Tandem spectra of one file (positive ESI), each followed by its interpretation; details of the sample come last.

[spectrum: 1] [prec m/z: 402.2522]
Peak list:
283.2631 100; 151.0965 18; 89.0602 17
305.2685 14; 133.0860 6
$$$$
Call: Tentative composition C17H40NO7S+. Some main peaks are unassigned, so the spectrum may be mixed. Eluted at 10.3 min.

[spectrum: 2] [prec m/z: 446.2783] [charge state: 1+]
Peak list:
89.0603 100 "C4H9O2+"; 349.2950 91; 195.1229 48 "C8H19O5+"
133.0861 45 "C6H13O3+"; 85.1018 16 "C6H13+"; 177.1123 11 "C8H17O4+"
151.0967 7 "C6H15O4+"; 107.0707 6 "C4H11O3+"; 243.2320 5 "C15H31O2+"
$$$$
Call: Tentatively CCCCCCCCCCCOCCOCCOCCOCCOS(=O)(=O)O or a related isomer (C19H40O8S, [M+NH4]+). Class: Organic sulfuric acids and derivatives. (p = 0.60). Eluted at 10.4 min.
Structure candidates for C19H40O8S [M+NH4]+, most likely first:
0.60 CCCCCCCCCCCOCCOCCOCCOCCOS(=O)(=O)O
0.40 none of these

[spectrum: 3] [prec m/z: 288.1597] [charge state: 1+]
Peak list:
167.1433 100 "C11H19O+"; 204.1021 83 "C12H14NO2+ (C5H8O lost)"; 242.1903 82
260.2015 25; 214.1600 15 "C15H20N+ (C2H2O3 lost)"; 93.0704 12 "C7H9+"
270.1567 12; 109.1018 12 "C8H13+"; 200.1436 11 "C14H18N+ (C3H4O3 lost)"
95.0863 10 "C7H11+"; 242.1652 9; 113.0601 9 "C6H9O2+"
121.1018 9 "C9H13+"; 186.1360 9; 271.1690 8
270.1875 8; 185.1544 8; 260.1729 8
125.0967 8 "C8H13O+"; 81.0707 7 "C6H9+"; 91.0551 7 "C7H7+"
228.1470 7; 141.0910 7 "C8H13O2+"; 172.0851 7
159.0808 7 "C11H11O+"; 107.0861 7 "C8H11+"; 169.1010 6 "C13H13+"
151.1116 6 "C10H15O+"; 123.1168 6 "C9H15+"; 158.1046 6
145.1013 6; 170.1081 5; 176.1079 5 "C11H14NO+"
149.0607 5 "C9H9O2+"; 85.0654 5 "C5H9O+"; 113.0476 5
$$$$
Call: C17H22NO3+; most likely C17H21NO3 as [M+H]+. No structure assigned. (p = 0.76). Eluted at 9.9 min.

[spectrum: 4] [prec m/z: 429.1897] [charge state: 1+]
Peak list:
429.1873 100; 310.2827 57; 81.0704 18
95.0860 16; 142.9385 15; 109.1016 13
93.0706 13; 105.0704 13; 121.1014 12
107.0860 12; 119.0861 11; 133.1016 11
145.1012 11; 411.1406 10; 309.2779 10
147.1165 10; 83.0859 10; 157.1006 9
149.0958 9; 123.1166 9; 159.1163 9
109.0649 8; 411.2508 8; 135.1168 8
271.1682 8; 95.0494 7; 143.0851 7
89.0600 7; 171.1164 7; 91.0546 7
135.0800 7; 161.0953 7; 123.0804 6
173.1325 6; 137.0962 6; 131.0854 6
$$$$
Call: By mass alone: 137.0962 C9H13O+, 133.1016 C10H13+, 121.1014 C9H13+, 119.0861 C9H11+, 109.1016 C8H13+, 109.0649 C7H9O+, 107.0860 C8H11+, 105.0704 C8H9+, 95.0860 C7H11+, 95.0494 C6H7O+, 93.0706 C7H9+, 91.0546 C7H7+, 89.0600 C4H9O2+, 83.0859 C6H11+, 81.0704 C6H9+. Eluted at 10.4 min.

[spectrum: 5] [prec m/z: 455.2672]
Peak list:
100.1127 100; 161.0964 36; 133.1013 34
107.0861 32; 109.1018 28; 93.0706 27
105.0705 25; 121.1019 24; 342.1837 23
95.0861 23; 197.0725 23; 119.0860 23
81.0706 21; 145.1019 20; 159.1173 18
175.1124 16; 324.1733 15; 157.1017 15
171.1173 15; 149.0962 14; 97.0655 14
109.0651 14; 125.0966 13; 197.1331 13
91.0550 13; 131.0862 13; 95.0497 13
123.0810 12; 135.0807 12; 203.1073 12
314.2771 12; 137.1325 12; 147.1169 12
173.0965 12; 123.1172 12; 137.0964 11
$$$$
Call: Candidate ion formulas, none certain: C28H36N2NaO2+ (score 0.08, explains 95%). By mass alone: 173.0965 C12H13O+, 171.1173 C13H15+, 161.0964 C11H13O+, 159.1173 C12H15+, 157.1017 C12H13+, 149.0962 C10H13O+, 147.1169 C11H15+, 137.1325 C10H17+, 137.0964 C9H13O+, 135.0807 C9H11O+, 133.1013 C10H13+, 131.0862 C10H11+, 125.0966 C8H13O+, 123.1172 C9H15+, 123.0810 C8H11O+, 121.1019 C9H13+, 119.0860 C9H11+, 109.1018 C8H13+, 109.0651 C7H9O+, 107.0861 C8H11+, 105.0705 C8H9+, 100.1127 C6H14N+, 97.0655 C6H9O+, 95.0861 C7H11+, 95.0497 C6H7O+, 93.0706 C7H9+, 91.0550 C7H7+, 81.0706 C6H9+. Eluted at 10.2 min.

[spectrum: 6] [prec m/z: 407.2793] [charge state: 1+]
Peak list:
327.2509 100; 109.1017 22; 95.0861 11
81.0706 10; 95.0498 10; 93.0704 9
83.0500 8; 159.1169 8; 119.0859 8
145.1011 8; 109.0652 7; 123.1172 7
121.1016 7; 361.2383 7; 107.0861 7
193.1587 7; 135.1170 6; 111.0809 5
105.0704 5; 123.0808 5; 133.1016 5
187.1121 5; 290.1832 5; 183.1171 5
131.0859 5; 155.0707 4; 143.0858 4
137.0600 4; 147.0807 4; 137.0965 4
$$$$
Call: C24H39O5+; most likely C24H38O5 as [M+H]+. No structure assigned. Eluted at 10.2 min.

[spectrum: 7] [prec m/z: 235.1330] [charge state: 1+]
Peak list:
217.1224 100 "C14H17O2+ (H2O lost)"; 235.1335 86 "precursor"; 179.0705 17 "C10H11O3+ (C4H8 lost)"
175.0755 16 "C11H11O2+ (C3H8O lost)"; 119.0858 13 "C9H11+"; 133.1014 13 "C10H13+"
95.0860 11 "C7H11+"; 175.1482 11; 175.1119 11 "C12H15O+ (C2H4O2 lost)"
189.1637 9; 121.1013 9 "C9H13+"; 161.1320 9
147.1170 8 "C11H15+ (C3H4O3 lost)"; 105.0703 8 "C8H9+"; 189.1279 8 "C13H17O+ (CH2O2 lost)"
161.0965 8 "C11H13O+ (C3H6O2 lost)"; 147.0803 7 "C10H11O+ (C4H8O2 lost)"; 107.0860 7 "C8H11+"
81.0705 7 "C6H9+"; 217.1588 7; 179.1066 6 "C11H15O2+ (C3H4O lost)"
191.1062 6; 159.1173 6 "C12H15+ (C2H4O3 lost)"; 109.1017 5 "C8H13+"
83.0498 5 "C5H7O+"; 133.0651 5 "C9H9O+"; 177.0915 5 "C11H13O2+ (C3H6O lost)"
151.0758 5 "C9H11O2+ (C5H8O lost)"; 93.0705 4 "C7H9+"; 143.0859 4 "C11H11+ (C3H8O3 lost)"
135.1174 4 "C10H15+"; 131.0860 4 "C10H11+"; 91.0549 4 "C7H7+"
97.0654 4 "C6H9O+"
$$$$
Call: C14H19O3+; most likely C14H18O3 as [M+H]+. No structure assigned. (p = 0.87). Eluted at 10.1 min.

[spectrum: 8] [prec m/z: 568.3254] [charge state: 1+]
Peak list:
184.0735 100 "C5H15NO4P+"; 427.3063 20 "C24H43O6+"; 86.0970 15 "C5H12N+"
143.0706 11 "C7H11O3+"; 568.3303 8 "precursor"; 125.0003 7 "C2H6O4P+"
95.0861 5 "C7H11+"; 81.0706 5 "C6H9+"; 109.1018 4 "C8H13+"
$$$$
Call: Tentative composition C26H51NO10P+. (p = 0.67). Eluted at 9.9 min.

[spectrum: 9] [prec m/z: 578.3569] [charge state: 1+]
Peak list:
89.0603 100 "C4H9O2+"; 133.0862 59 "C6H13O3+"; 481.3741 52 "C25H53O8+ (H3NO3S lost)"
85.1018 20 "C6H13+"; 177.1124 18 "C8H17O4+"; 498.4005 13
327.2017 13 "C14H31O8+"; 243.2321 10 "C15H31O2+"; 287.2583 8 "C17H35O3+"
117.0914 6 "C6H13O2+"; 97.1018 4 "C7H13+"; 87.0447 4 "C4H7O2+"
$$$$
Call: Tentatively CCCCCCCCCCCOCCOCCOCCOCCOCCOCCOCCOS(=O)(=O)O or a related isomer (C25H52O11S, [M+NH4]+). Class: Organic sulfuric acids and derivatives. (p = 0.52). Eluted at 10.6 min.
Structure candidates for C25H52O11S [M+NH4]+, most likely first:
0.52 CCCCCCCCCCCOCCOCCOCCOCCOCCOCCOCCOS(=O)(=O)O
0.48 none of these

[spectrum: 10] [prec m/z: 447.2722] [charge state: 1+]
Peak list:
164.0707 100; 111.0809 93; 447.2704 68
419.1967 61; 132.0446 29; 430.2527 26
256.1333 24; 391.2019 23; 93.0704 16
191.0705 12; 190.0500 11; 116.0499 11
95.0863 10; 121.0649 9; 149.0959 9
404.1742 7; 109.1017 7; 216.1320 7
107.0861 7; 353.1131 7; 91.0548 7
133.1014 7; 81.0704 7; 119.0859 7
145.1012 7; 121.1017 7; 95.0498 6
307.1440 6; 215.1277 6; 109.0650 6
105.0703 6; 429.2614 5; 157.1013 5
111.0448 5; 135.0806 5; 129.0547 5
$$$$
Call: By mass alone: 157.1013 C12H13+, 133.1014 C10H13+, 132.0446 C8H6NO+, 121.1017 C9H13+, 121.0649 C8H9O+, 119.0859 C9H11+, 116.0499 C8H6N+, 111.0809 C7H11O+, 109.1017 C8H13+, 109.0650 C7H9O+, 107.0861 C8H11+, 105.0703 C8H9+, 95.0863 C7H11+, 95.0498 C6H7O+, 93.0704 C7H9+, 91.0548 C7H7+, 81.0704 C6H9+. Eluted at 10.2 min.

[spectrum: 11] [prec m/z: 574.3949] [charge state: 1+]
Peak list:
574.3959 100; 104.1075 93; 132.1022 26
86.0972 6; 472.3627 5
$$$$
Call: Candidate ion formulas, none certain: C30H56NO9+ (score 0.77, explains 85%). Under C30H56NO9+: assigned ions: 132.1022 C6H14NO2+, 104.1075 C5H14NO+, 86.0972 C5H12N+. Eluted at 10.5 min.

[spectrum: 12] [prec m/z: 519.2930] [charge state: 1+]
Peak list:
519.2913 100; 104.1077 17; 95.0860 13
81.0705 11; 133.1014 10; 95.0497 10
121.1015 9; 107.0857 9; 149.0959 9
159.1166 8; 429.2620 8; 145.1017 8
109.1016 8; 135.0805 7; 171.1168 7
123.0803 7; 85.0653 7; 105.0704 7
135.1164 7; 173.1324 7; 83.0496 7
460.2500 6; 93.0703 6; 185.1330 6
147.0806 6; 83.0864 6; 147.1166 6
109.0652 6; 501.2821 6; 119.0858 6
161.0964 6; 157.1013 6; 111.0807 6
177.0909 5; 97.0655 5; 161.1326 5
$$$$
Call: Candidate ion formulas, none certain: C31H37F2N4O+ (score 0.80, explains 81%). If right, neutral C31H36F2N4O, [M+H]+. Under C31H37F2N4O+: fragment formulas: 185.1330 C14H17+, 173.1324 C13H17+, 171.1168 C13H15+, 161.1326 C12H17+, 161.0964 C11H13O+, 159.1166 C12H15+, 157.1013 C12H13+, 149.0959 C10H13O+, 147.1166 C11H15+, 147.0806 C10H11O+, 135.1164 C10H15+, 135.0805 C9H11O+, 133.1014 C10H13+, 123.0803 C8H11O+, 121.1015 C9H13+, 119.0858 C9H11+, 111.0807 C7H11O+, 109.1016 C8H13+, 109.0652 C7H9O+, 107.0857 C8H11+, 105.0704 C8H9+, 104.1077 C5H14NO+, 97.0655 C6H9O+, 95.0860 C7H11+, 95.0497 C6H7O+, 93.0703 C7H9+, 85.0653 C5H9O+, 83.0864 C6H11+, 83.0496 C5H7O+, 81.0705 C6H9+. Eluted at 10.3 min.

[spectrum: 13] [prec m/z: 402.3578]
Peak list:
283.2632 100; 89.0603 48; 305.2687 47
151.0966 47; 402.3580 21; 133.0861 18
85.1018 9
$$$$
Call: Tentative composition C23H48NO4+. Eluted at 10.4 min.

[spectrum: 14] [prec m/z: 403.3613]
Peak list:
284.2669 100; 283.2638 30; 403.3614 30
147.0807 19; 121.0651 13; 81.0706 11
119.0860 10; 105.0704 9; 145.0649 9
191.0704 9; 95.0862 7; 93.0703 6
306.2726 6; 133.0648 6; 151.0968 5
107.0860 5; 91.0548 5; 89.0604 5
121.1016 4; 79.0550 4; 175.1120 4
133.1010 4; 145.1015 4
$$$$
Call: Tentative composition C23H48NO4+. The selected precursor is its M+1 isotope peak. Eluted at 10.4 min.

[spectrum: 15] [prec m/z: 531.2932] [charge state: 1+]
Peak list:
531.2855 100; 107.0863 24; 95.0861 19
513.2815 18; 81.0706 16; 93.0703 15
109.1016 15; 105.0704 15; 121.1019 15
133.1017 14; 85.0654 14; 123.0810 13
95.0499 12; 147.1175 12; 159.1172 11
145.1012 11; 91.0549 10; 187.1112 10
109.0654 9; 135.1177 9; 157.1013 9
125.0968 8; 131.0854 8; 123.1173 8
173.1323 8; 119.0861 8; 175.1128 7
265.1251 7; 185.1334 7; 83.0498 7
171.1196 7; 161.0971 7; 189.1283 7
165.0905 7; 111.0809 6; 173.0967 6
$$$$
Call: By mass alone: 159.1172 C12H15+, 147.1175 C11H15+, 135.1177 C10H15+, 133.1017 C10H13+, 125.0968 C8H13O+, 123.1173 C9H15+, 123.0810 C8H11O+, 121.1019 C9H13+, 119.0861 C9H11+, 111.0809 C7H11O+, 109.1016 C8H13+, 109.0654 C7H9O+, 107.0863 C8H11+, 105.0704 C8H9+, 95.0861 C7H11+, 95.0499 C6H7O+, 93.0703 C7H9+, 91.0549 C7H7+, 85.0654 C5H9O+, 83.0498 C5H7O+, 81.0706 C6H9+. Commonly read as 91.0549 (benzyl or tropylium), though other structures fit. Eluted at 10.6 min.

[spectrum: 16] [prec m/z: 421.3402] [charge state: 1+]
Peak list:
421.3406 100 "precursor"; 363.3348 57; 126.0528 49 "C4H9NNaO2+"
318.2771 42 "C19H37NNaO+"; 296.2950 23 "C19H38NO+"; 119.0856 12 "C9H11+"
133.1015 11 "C10H13+"; 81.0706 10 "C6H9+"; 93.0705 10 "C7H9+"
95.0861 9 "C7H11+"; 107.0860 8 "C8H11+"; 109.0654 8 "C7H9O+"
105.0704 8 "C8H9+"; 121.1016 8 "C9H13+"; 109.1017 8 "C8H13+"
145.1015 7; 97.0650 7 "C6H9O+"; 159.1172 7 "C12H15+"
123.1176 7 "C9H15+"; 149.0964 7 "C10H13O+"; 389.1943 7
173.0965 7 "C12H13O+"; 95.0498 6 "C6H7O+"; 201.1278 6 "C14H17O+"
147.1172 6 "C11H15+"; 123.0809 6 "C8H11O+"; 91.0549 6 "C7H7+"
137.0963 5 "C9H13O+"; 147.0804 5 "C10H11O+"; 175.1120 5 "C12H15O+"
169.1018 5 "C13H13+"; 371.2236 5; 161.0962 5 "C11H13O+"
199.1127 5; 185.0961 5; 171.1168 5 "C13H15+"
$$$$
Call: C23H46N2NaO3+; most likely C23H46N2O3 as [M+Na]+. No structure assigned. (p = 0.75). Eluted at 10.2 min.
Structure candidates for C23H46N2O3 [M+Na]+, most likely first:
0.52 pendecamaine, CCCCCCCCCCCCCCCC(=O)NCCC[N+](C)(C)CC(=O)[O-]
0.07 CCCCCCCCC(CCCCCC)C([O-])=NCCC[N+](C)(C)CC(=O)O
0.41 none of these

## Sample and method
Source given for the study: environmental samples
Mass spectrometer: Q Exactive
Study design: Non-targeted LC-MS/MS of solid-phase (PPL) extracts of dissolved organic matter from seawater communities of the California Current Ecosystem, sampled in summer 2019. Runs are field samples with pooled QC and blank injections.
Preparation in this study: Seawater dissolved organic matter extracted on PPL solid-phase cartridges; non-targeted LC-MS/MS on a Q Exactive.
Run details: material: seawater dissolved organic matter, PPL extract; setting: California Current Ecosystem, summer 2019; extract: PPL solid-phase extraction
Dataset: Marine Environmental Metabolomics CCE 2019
